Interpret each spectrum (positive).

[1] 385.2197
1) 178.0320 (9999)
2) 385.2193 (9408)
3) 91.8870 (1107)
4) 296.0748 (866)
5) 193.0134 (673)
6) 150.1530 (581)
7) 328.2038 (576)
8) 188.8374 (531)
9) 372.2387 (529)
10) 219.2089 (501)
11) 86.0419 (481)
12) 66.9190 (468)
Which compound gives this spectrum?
Tentative composition C18H34NaO7+. This ion alone may not settle the call. Some main peaks are unassigned, so the spectrum may be mixed. RT 185 s.

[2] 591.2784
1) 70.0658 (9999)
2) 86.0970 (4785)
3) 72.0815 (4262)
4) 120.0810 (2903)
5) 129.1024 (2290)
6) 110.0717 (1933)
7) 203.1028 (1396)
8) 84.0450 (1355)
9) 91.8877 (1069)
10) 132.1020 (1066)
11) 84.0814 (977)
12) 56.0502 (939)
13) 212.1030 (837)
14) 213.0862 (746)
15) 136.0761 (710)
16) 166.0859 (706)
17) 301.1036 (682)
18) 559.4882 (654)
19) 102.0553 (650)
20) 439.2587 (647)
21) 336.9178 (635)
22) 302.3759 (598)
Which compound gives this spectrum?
By mass alone: 136.0761 C8H10NO+, 132.1020 C6H14NO2+, 129.1024 C6H13N2O+, 120.0810 C8H10N+, 110.0717 C5H8N3+, 102.0553 C4H8NO2+, 86.0970 C5H12N+. RT 159 s.

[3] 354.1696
1) 163.0389 (9999) (C9H7O3+ loss of C12H17NO)
2) 309.1118 (6005) (C19H17O4+ loss of C2H7N)
3) 251.0701 (4023) (C16H11O3+ loss of C5H13NO)
4) 147.0804 (1809) (C10H11O+)
5) 292.2273 (1418)
6) 310.1147 (1312)
7) 252.0733 (1029)
8) 164.0423 (902)
9) 308.9002 (522)
10) 90.9772 (439)
11) 275.2002 (388)
12) 151.1115 (368)
13) 148.0835 (326)
14) 95.0857 (287)
15) 137.0965 (274)
16) 293.2120 (272)
17) 327.2783 (259)
18) 291.1016 (252)
19) 340.9748 (236)
20) 309.9002 (225)
21) 140.9725 (222)
22) 163.8566 (220)
Which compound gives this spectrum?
Tentative composition C21H24NO4+. RT 271 s.

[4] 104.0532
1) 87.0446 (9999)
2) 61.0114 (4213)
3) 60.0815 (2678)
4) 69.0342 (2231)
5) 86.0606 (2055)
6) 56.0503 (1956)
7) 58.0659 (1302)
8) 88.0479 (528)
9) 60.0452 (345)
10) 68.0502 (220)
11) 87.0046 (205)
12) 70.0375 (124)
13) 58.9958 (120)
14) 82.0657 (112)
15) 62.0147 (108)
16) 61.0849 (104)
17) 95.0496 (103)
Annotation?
Ion formula C4H10NS+; adduct and structure open. May be an in-source fragment. RT 20 s.

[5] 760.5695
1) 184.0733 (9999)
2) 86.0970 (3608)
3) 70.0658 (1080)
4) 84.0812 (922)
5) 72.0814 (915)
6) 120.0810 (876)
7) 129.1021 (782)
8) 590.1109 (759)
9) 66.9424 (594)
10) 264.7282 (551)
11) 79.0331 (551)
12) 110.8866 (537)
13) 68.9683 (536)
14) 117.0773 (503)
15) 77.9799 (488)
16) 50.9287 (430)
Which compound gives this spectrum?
By mass alone: 129.1021 C6H13N2O+, 120.0810 C8H10N+, 86.0970 C5H12N+, 84.0812 C5H10N+, 72.0814 C4H10N+. RT 277 s.

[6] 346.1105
1) 196.0427 (9999) (C9H10NO2S+ loss of C9H10O2)
2) 178.0321 (8197) (C9H8NOS+ loss of C9H12O3)
3) 150.0372 (2442) (C8H8NS+ loss of C10H12O4)
4) 180.0477 (1994) (C9H10NOS+ loss of C9H10O3)
5) 197.0464 (1266)
6) 80.9485 (996)
7) 121.0650 (796) (C8H9O+)
8) 170.0629 (710) (C8H12NOS+ loss of C10H8O3)
9) 179.0358 (617)
10) 152.0529 (565) (C8H10NS+ loss of C10H10O4)
11) 300.8539 (533)
12) 164.9299 (529)
13) 149.0596 (424) (C9H9O2+ loss of C9H11NO2S)
14) 128.9086 (336)
15) 280.3262 (328)
16) 276.3427 (326)
17) 61.0240 (262)
Identity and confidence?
[M+H]+ of C18H19NO4S; best candidate, uncertain: COc1ccc(C2Sc3ccccc3N(CCO)C(=O)C2O)cc1. Likely class: Benzothiazepines. RT 235 s.
Candidates for C18H19NO4S [M+H]+, with the chance of each: COc1ccc(C2Sc3ccccc3N(CCO)C(=O)C2O)cc1, p=0.58; not listed, p=0.42

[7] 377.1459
1) 377.1454 (9999) (C17H21N4O6+ precursor)
2) 243.0877 (8847) (C12H11N4O2+ loss of C5H10O4)
3) 69.0342 (1617) (C4H5O+)
4) 244.0910 (1578)
5) 70.0660 (1495) (C4H8N+)
6) 57.0343 (1413) (C3H5O+)
7) 86.0971 (1289) (C5H12N+)
8) 91.8884 (1138)
9) 171.0764 (1091) (C7H11N2O3+)
10) 359.1362 (859) (C17H19N4O5+ loss of H2O)
11) 219.0805 (836)
12) 99.0447 (812) (C5H7O2+)
13) 116.0711 (784) (C5H10NO2+)
14) 177.8967 (783)
15) 138.8483 (759)
16) 154.0828 (699) (C3H12N3O4+)
17) 181.9075 (687)
18) 262.9258 (673)
19) 120.0813 (670) (C8H10N+)
20) 80.9066 (657)
21) 72.0814 (635) (C4H10N+)
22) 54.8910 (501)
What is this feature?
[M+H]+ of C17H20N4O6; probably Riboflavin, Cc1cc2nc3c(=O)[nH]c(=O)nc-3n(CC(O)C(O)C(O)CO)c2cc1C or a near isomer. Likely class: Pteridines and derivatives. RT 146 s.
Candidates for C17H20N4O6 [M+H]+, with the chance of each: Riboflavin, Cc1cc2nc3c(=O)[nH]c(=O)nc-3n(CC(O)C(O)C(O)CO)c2cc1C, p=0.40; Cc1ccc2c(nc3c(=O)[nH]c(=O)nc-3n2CC(O)C(O)C(O)CO)c1C, p=0.03; not listed, p=0.57

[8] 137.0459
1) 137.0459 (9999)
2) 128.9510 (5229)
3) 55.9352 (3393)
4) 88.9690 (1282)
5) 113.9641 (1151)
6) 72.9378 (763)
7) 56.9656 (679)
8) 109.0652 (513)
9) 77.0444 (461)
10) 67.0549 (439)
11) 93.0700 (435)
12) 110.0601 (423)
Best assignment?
Tentative composition C5H5N4O+. The call may need more than this one scan. Some main peaks are unassigned, so the spectrum may be mixed. RT 95 s.

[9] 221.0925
1) 175.0867 (9999) (C10H11N2O+ loss of CH2O2)
2) 158.0599 (3818) (C10H8NO+ loss of CH5NO2)
3) 134.0272 (2629)
4) 221.0919 (2619) (C11H13N2O3+ precursor)
5) 130.0652 (1618) (C9H8N+ loss of C2H5NO3)
6) 157.0762 (1324) (C10H9N2+ loss of CH2O2 + H2O)
7) 88.0221 (1105)
8) 176.0897 (1054)
9) 149.0237 (757) (C8H5O3+ loss of C3H8N2)
10) 204.0654 (497) (C11H10NO3+ loss of NH3)
11) 132.0445 (490) (C8H6NO+ loss of C3H7NO2)
12) 88.0398 (462) (C3H6NO2+ loss of C8H7NO)
13) 179.9905 (373)
14) 135.9159 (365)
15) 111.0081 (345)
16) 115.0698 (345)
17) 118.0425 (344)
18) 60.0453 (341)
19) 65.9669 (312)
20) 72.9278 (303)
21) 62.0060 (292)
Annotation?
[M+H]+ of C11H12N2O3; best candidate, uncertain: Oxindolylalanine, NC(CC1C(=O)Nc2ccccc21)C(=O)O. RT 63 s.
Candidates for C11H12N2O3 [M+H]+, with the chance of each: Oxindolylalanine, NC(CC1C(=O)Nc2ccccc21)C(=O)O, p=0.61; O=C(O)C1CC2c3ccccc3NOC2N1, p=0.04; 2-(3-amino-2-oxo-3,4-dihydro-1H-quinolin-4-yl)acetic acid, NC1C(=O)Nc2ccccc2C1CC(=O)O, p=0.04; O=C(O)C1CC2(O)c3ccccc3NC2N1, p=0.03; not listed, p=0.28

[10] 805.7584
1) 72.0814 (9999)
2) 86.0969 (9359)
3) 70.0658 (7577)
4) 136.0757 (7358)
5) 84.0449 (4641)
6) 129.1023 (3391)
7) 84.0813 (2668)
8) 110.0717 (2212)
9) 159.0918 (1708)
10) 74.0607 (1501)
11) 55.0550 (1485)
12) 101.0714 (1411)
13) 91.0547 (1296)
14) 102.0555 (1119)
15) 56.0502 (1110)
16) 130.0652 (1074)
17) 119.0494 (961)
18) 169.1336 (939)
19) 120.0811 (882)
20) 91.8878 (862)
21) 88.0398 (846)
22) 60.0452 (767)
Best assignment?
By mass alone: 169.1336 C9H17N2O+, 159.0918 C10H11N2+, 136.0757 C8H10NO+, 130.0652 C9H8N+, 129.1023 C6H13N2O+, 120.0811 C8H10N+, 110.0717 C5H8N3+, 102.0555 C4H8NO2+, 101.0714 C4H9N2O+, 91.0547 C7H7+, 88.0398 C3H6NO2+, 86.0969 C5H12N+, 84.0813 C5H10N+, 84.0449 C4H6NO+. RT 210 s.

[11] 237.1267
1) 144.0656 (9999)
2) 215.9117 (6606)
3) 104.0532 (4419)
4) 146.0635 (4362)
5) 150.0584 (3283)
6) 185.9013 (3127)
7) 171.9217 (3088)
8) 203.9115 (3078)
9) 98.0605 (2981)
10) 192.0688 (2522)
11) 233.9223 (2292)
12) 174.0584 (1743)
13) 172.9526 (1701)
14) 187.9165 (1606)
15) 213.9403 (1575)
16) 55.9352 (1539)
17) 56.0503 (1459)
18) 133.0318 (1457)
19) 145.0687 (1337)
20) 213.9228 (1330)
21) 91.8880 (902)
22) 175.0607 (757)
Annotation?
Precursor loses C2H7N to 192.0688, C3H9NO2 to 146.0635. RT 69 s.

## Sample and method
Sample origin: Homo sapiens
Mass spectrometer: Q Exactive
Study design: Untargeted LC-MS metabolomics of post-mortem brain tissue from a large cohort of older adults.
This injection: material: brain tissue
Data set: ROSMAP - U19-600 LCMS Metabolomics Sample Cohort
